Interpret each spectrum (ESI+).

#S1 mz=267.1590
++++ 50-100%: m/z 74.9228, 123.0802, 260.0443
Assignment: Best ion formula, uncertain: C15H23O4+. The spectrum may be mixed. Elutes at 29.2 min. Collision energy 30.

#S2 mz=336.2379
++++ 50-100%: m/z 57.0336 [C3H5O+], 101.0597 [C5H9O2+], 115.0754 [C6H11O2+], 123.0804 [C8H11O+], 202.7766
+++ 20-50%: m/z 55.0543 [C4H7+], 97.0645 [C6H9O+]
Assignment: Ion formula C16H34NO6+; adduct and structure open. A better scan would help confirm this. Estimated probability 0.95. The spectrum may be mixed. Elutes at 29.2 min. Collision energy 30.

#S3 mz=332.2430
++++ 50-100%: m/z 110.8597, 123.0475, 123.0792 [C8H11O+], 169.0858 [C9H13O3+ (loss of C8H21NO2)], 269.1368
+++ 20-50%: m/z 99.0438 [C5H7O2+]
Assignment: Best ion formula, uncertain: C17H34NO5+. A better scan would help confirm this. Estimated probability 0.85. The spectrum may be mixed. Elutes at 29.2 min. Collision energy 30.

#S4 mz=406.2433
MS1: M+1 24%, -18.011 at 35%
++++ 50-100%: m/z 88.1119, 97.0645 [C6H9O+], 99.0438 [C5H7O2+]
+++ 20-50%: m/z 59.0603, 74.0965, 101.0593 [C5H9O2+], 113.0594 [C6H9O2+], 115.0748 [C6H11O2+], 123.0801 [C8H11O+], 169.0855 [C9H13O3+]
Assignment: Best ion formula, uncertain: C19H36NO8+. Estimated probability 0.76. Elutes at 29.2 min. Collision energy 30.

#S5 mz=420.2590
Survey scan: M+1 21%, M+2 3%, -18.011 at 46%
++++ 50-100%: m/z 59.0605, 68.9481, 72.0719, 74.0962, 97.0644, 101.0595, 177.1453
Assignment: Best ion formula, uncertain: C20H38NO8+. A better scan would help confirm this. Much of the strong signal is not assigned to this ion. Elutes at 29.2 min. Collision energy 30.

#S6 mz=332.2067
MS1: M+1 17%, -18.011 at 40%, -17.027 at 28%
++++ 50-100%: m/z 88.1122 [C5H14N+], 113.0592 [C6H9O2+], 169.0863 [C9H13O3+ (loss of C7H17NO3)]
+++ 20-50%: m/z 103.8625, 125.0955 [C8H13O+], 236.9323
Assignment: Ion formula C16H30NO6+; adduct and structure open. A better scan would help confirm this. Estimated probability 0.91. Elutes at 29.2 min. Collision energy 30.

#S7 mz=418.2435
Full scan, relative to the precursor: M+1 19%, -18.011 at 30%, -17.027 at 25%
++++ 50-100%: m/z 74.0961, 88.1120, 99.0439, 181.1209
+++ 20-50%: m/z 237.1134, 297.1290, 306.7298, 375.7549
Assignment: Best ion formula, uncertain: C20H36NO8+. Another ion of the same compound would help confirm this. Elutes at 29.2 min. Collision energy 30.

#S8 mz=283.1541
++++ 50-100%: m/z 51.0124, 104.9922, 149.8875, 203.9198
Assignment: Best ion formula, uncertain: C15H23O5+. Another ion of the same compound would help confirm this. Much of the strong signal is not assigned to this ion. The spectrum may be mixed. Elutes at 29.2 min. Collision energy 30.

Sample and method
Sample origin: Caenorhabditis elegans
MS platform: Thermo Orbitrap ID-X Tribrid
Time: day 1 adult
Material: whole worms (day 1 adults)
Genotype: osm-8(dr170) mutant
Method: positive mode lipidomics, C18
Medium: NGM plates with OP50, 51 mM NaCl
This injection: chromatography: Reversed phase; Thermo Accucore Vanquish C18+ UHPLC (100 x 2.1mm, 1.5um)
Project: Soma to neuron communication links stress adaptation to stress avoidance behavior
